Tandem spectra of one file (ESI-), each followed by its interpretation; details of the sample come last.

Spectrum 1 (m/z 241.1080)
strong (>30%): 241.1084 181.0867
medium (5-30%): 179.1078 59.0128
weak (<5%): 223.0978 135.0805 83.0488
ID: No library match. Candidate ion formulas, none certain: C12H17O5- 0.95. Top candidate: [M-H]- of C12H18O5. If C12H17O5-: main product ions: 223.0978 C12H15O4-, 181.0867 C10H13O3-, 179.1078 C11H15O2-. Mass differences fit C2H4O2 to 181.0867. Eluted at 8.5 min.

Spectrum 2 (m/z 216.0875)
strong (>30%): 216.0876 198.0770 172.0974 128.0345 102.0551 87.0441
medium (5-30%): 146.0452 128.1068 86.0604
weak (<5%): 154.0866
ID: Tentative composition C9H14NO5-. This scan alone may not settle the call. Eluted at 9.1 min.

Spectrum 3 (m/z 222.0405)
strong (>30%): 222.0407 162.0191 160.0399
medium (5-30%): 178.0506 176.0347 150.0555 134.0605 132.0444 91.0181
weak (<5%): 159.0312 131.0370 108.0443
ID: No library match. No formula scored well. Mass differences fit CO2 to 178.0506, C2H4O2 to 162.0191. Eluted at 9.2 min.

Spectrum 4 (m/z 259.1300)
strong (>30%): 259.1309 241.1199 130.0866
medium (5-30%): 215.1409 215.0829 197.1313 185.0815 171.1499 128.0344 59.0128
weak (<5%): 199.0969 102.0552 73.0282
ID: Composition C11H19N2O5-; not identified further. This scan alone may not settle the call. Eluted at 9.2 min.

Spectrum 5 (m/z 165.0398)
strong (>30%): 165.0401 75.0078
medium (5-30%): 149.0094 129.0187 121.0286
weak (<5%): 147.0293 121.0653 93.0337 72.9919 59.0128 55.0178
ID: Composition C5H9O6-; not identified further. This scan alone may not settle the call. Eluted at 9.2 min.

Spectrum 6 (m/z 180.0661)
strong (>30%): 180.0665 [C9H10NO3- precursor] 163.0396 [C9H7O3-]
medium (5-30%): 119.0494 93.0336 72.0081
weak (<5%): 136.0867 106.0408
ID: Likely Tyrosine, NC(Cc1ccc(O)cc1)C(=O)O (C9H11NO3, [M-H]-). Class: Carboxylic acids and derivatives. Estimated probability 0.90. Eluted at 9.4 min.
Ranked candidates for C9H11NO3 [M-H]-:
Tyrosine, NC(Cc1ccc(O)cc1)C(=O)O: 0.90
2-amino-3-(6-oxocyclohexa-2,4-dien-1-yl)propanoic acid, NC(CC1C=CC=CC1=O)C(=O)O: 0.03
none of these: 0.07

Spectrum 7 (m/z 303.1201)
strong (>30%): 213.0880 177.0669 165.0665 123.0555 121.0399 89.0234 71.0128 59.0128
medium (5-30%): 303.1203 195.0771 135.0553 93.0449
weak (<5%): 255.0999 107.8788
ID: Tentative composition C12H19N2O7-. Eluted at 9.4 min.

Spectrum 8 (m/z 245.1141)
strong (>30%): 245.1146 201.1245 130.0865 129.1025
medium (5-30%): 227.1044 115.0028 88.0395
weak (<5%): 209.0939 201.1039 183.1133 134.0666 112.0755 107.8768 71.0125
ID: Tentative composition C10H17N2O5-. This spectrum alone may not be enough to confirm it. Eluted at 9.5 min.

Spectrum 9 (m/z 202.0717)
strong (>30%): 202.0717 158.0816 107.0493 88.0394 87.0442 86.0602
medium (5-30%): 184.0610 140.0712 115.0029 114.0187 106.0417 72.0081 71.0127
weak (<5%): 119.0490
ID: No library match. No formula scored well. Mass differences fit H2O to 184.0610, CO2 to 158.0816. Eluted at 9.6 min.

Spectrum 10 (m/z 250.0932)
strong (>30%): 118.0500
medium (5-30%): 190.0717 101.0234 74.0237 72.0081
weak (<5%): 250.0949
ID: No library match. No formula scored well. Mass differences fit C2H4O2 to 190.0717, C5H8O4 to 118.0500. Eluted at 9.6 min.

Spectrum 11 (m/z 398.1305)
strong (>30%): 177.0401 [C6H9O6-]
medium (5-30%): 159.0293 [C6H7O5-] 147.0293 [C5H7O5-] 129.0186 [C5H5O4-] 85.0285 72.9921
weak (<5%): 97.0284
ID: C14H24NO12-; most likely C14H25NO12 as [M-H]-. No structure assigned. Class: Organooxygen compounds. Estimated probability 0.70. Eluted at 9.7 min.

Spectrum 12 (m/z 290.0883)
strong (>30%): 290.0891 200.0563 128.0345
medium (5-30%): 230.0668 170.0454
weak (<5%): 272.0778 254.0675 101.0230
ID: C11H16NO8-; most likely C11H17NO8 as [M-H]-. No structure assigned. Eluted at 9.7 min.

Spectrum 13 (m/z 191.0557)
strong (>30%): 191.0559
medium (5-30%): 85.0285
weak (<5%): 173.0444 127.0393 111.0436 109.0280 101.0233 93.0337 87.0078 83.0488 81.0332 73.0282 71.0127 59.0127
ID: Composition C7H11O6-; not identified further. This scan alone may not settle the call. Eluted at 9.8 min.

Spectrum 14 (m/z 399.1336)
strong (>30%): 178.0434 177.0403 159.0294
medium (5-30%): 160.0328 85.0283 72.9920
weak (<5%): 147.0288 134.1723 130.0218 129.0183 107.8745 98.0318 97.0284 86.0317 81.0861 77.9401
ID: Tentative composition C14H24NO12-. What was isolated is the M+1 isotope of that ion. Estimated probability 0.64. Eluted at 9.9 min.

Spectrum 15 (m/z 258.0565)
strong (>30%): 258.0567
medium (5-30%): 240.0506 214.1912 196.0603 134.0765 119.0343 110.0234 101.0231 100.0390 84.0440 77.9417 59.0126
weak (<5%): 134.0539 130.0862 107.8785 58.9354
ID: Tentative composition C8H15ClNO6-. What was isolated is the M+2 isotope of that ion. Eluted at 10.1 min.

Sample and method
Source: Homo sapiens
Instrument: Thermo Q Exactive HF hybrid Orbitrap
Run details: material: feces; clinical group: peanut allergic; allergic infant: Allergic 8 yrs; chromatography: HILIC; SeQuant ZIC-pHILIC (150 x 2.1 mm,5um)
Study: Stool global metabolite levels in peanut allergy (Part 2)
